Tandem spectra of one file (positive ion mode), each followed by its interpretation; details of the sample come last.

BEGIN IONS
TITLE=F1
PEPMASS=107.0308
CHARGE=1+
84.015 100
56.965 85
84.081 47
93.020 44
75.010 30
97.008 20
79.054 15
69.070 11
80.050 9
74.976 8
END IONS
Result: Unknown. Retention time: 1.9 min.

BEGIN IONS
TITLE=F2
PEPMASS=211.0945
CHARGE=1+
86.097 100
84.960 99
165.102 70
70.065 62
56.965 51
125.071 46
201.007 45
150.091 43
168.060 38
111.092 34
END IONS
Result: By mass alone: 165.102 C9H13N2O+, 70.065 C4H8N+. Retention time: 1.9 min.

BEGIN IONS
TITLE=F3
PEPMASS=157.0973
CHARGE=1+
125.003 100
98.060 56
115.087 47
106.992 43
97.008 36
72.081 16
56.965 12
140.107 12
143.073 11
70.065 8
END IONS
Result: C7H13N2O2+; most likely C7H12N2O2 as [M+H]+. No structure assigned. Much of the strong signal is not assigned to this ion. Retention time: 1.9 min.

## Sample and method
Source: Homo sapiens
Instrument: Q Exactive
Study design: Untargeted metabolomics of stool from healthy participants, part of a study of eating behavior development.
Method: C18 RP-UHPLC, Q Exactive, positive mode
Material: stool
Clinical group: healthy
Extract: ethanol-water (9:1)
Data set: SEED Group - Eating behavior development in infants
